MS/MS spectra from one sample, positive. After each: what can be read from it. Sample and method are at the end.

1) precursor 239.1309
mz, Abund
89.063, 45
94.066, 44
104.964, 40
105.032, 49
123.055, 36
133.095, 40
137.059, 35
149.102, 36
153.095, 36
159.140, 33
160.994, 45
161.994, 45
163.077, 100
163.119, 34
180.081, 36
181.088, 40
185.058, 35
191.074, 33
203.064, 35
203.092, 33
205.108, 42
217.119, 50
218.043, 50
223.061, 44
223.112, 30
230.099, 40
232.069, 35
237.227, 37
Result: Ion formula probably C13H19O4+. A better scan would help confirm this. Some main peaks are unassigned, so the spectrum may be mixed. RT = 67 s

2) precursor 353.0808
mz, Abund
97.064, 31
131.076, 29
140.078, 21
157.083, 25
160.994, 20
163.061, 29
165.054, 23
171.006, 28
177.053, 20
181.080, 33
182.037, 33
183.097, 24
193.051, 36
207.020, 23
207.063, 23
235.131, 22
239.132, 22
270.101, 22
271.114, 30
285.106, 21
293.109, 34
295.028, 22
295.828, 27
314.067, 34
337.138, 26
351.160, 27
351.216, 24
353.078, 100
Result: Mass differences fit C6H10O4 to 207.020. RT = 62 s

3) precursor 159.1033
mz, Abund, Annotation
83.932, 6, 
95.085, 17, 
95.098, 9, 
97.065, 38, C6H9O+
97.973, 13, 
99.082, 11, C6H11O+
111.975, 7, 
112.114, 9, 
113.063, 6, 
113.095, 7, 
113.966, 6, 
116.093, 9, 
117.035, 14, 
118.072, 7, 
123.068, 4, 
124.082, 6, 
139.054, 12, 
140.957, 6, 
141.066, 5, 
141.093, 100, C8H13O2+
141.860, 4, 
141.905, 10, 
141.959, 6, 
142.093, 18, 
143.106, 10, 
150.185, 3, 
159.107, 12, 
Result: Likely formula C8H14O3 ([M+H]+, ion C8H15O3+). Estimated probability 0.80. RT = 71 s

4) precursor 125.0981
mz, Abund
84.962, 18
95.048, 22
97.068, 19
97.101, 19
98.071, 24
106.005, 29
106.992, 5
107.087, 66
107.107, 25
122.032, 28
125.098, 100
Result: Ion formula C8H13O+; adduct and structure open. A better scan would help confirm this. RT = 61 s

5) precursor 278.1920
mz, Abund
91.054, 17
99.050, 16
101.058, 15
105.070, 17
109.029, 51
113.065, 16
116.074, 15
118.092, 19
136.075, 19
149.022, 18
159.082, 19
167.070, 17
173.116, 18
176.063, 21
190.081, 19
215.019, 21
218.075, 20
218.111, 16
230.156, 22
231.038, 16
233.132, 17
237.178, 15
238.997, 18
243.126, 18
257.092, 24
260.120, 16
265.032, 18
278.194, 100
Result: Ion formula probably C20H24N+. A better scan would help confirm this. Some main peaks are unassigned, so the spectrum may be mixed. RT = 67 s

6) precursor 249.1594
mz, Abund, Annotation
95.083, 8, 
99.046, 13, C5H7O2+
105.034, 28, 
113.936, 12, 
114.092, 40, C6H12NO+
115.096, 13, 
136.076, 100, C8H10NO+
137.074, 15, C7H9N2O+
149.132, 15, 
162.050, 13, 
169.086, 15, 
170.983, 13, 
173.129, 11, C8H17N2O2+
175.083, 12, 
181.089, 11, 
193.069, 11, 
194.137, 11, 
195.102, 6, 
197.995, 9, 
213.079, 9, 
213.112, 10, 
214.026, 10, 
214.826, 4, 
215.074, 14, 
231.135, 16, 
Result: Ion formula probably C12H22N2NaO2+. This ion alone may not settle the call. Estimated probability 0.90. RT = 70 s

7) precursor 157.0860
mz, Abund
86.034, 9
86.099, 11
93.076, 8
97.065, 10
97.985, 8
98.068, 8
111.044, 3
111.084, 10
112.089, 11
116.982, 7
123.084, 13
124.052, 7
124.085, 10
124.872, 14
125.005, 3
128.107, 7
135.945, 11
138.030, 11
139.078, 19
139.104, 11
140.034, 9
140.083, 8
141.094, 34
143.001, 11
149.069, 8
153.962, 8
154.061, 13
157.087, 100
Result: Ion formula probably C8H13O3+. RT = 68 s

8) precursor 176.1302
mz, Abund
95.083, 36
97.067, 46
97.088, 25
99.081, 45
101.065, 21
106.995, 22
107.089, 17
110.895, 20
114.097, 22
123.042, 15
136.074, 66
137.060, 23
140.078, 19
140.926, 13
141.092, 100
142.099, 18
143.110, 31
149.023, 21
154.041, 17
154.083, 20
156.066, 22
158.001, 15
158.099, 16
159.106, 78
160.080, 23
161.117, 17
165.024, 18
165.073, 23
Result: Likely formula C8H17NO3 ([M+H]+, ion C8H18NO3+). Some main peaks are unassigned, so the spectrum may be mixed. RT = 69 s

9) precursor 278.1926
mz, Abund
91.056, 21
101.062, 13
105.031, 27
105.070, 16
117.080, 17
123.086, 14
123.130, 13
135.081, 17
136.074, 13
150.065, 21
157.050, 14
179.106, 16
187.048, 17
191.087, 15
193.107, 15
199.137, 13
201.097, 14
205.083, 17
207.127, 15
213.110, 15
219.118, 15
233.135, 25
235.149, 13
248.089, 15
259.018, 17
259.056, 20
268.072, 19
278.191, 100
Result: Ion formula probably C20H24N+. A better scan would help confirm this. Some main peaks are unassigned, so the spectrum may be mixed. RT = 66 s

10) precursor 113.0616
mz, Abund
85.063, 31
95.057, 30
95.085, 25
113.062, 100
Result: Ion formula probably C6H9O2+. A better scan would help confirm this. RT = 59 s

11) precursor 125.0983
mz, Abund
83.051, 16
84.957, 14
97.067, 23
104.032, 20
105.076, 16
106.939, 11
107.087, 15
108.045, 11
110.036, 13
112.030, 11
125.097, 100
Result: Ion formula C8H13O+; adduct and structure open. A better scan would help confirm this. RT = 60 s

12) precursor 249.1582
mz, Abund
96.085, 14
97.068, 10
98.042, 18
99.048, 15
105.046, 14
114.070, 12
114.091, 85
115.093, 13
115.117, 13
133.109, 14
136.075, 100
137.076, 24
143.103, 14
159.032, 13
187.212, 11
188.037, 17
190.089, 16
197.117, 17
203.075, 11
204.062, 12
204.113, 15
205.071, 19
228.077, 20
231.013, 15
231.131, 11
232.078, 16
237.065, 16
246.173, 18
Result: Ion formula probably C12H22N2NaO2+. This ion alone may not settle the call. RT = 68 s

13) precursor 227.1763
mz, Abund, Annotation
81.035, 4, C5H5O+
93.074, 5, 
95.050, 4, C6H7O+
96.080, 4, 
97.973, 4, 
99.081, 5, C6H11O+
105.033, 11, C7H5O+
106.040, 5, 
109.108, 4, 
111.027, 4, 
114.093, 100, C6H12NO+
115.096, 7, 
118.086, 4, 
127.112, 5, C8H15O+
133.127, 5, 
149.061, 34, 
151.115, 4, 
153.095, 4, 
184.102, 6, 
187.041, 5, 
187.963, 5, 
191.108, 5, 
204.964, 7, 
205.080, 4, 
206.088, 4, 
209.117, 10, 
211.099, 20, 
217.073, 5, 
Result: Ion formula C12H23N2O2+; adduct and structure open. A better scan would help confirm this. Estimated probability 0.93. RT = 68 s

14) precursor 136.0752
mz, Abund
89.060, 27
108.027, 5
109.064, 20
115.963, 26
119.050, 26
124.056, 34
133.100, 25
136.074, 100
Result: Mass differences fit HCN to 109.064. Low-mass fragments fit 89.060 C4H9O2+. Commonly read as 89.060 (polyethylene glycol unit), though other structures fit. RT = 74 s

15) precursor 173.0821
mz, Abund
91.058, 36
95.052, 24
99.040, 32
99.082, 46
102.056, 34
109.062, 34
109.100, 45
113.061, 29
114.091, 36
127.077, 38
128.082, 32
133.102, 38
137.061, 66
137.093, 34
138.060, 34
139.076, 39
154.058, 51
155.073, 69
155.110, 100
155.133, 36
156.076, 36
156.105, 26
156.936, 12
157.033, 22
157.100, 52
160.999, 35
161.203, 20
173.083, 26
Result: Likely formula C8H12O4 ([M+H]+, ion C8H13O4+). Some main peaks are unassigned, so the spectrum may be mixed. RT = 73 s

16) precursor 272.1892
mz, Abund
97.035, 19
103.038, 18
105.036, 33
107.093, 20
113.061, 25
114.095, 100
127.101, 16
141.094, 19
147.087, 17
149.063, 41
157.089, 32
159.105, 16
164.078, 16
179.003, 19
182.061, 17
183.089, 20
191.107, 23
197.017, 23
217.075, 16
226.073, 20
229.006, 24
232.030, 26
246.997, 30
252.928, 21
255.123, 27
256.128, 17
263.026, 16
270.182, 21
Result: Low-mass fragments fit 141.094 C8H13O2+. RT = 68 s

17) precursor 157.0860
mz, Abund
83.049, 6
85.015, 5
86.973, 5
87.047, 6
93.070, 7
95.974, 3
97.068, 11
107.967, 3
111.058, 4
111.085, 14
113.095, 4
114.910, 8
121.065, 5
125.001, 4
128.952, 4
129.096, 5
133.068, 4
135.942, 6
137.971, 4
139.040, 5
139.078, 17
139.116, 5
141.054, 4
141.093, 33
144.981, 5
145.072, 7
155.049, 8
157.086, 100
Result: Ion formula probably C8H13O3+. RT = 67 s

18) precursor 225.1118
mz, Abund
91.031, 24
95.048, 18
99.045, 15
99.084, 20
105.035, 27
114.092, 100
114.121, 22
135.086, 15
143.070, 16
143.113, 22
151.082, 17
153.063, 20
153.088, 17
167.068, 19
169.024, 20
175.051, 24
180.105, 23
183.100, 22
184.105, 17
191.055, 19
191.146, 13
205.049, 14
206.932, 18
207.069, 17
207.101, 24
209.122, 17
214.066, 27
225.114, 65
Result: Mass differences fit H2O to 207.101, C2H2O to 183.100. RT = 63 s

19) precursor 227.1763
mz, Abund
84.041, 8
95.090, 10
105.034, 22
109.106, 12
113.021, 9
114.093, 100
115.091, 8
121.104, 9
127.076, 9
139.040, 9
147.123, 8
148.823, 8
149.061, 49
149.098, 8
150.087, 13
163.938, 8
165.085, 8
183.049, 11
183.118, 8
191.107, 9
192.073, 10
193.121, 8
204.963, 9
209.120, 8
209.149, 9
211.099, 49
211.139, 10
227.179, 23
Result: Ion formula C12H23N2O2+; adduct and structure open. A better scan would help confirm this. RT = 64 s

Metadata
Source: Homo sapiens
Acquired on: maXis
Preparation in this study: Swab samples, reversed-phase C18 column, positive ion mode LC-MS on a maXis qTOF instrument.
Method: C18 column, positive mode, maXis
Material: skin swab, hand
Study: Surferbiome Morocco
Tags: surferbiome, americangut
Repository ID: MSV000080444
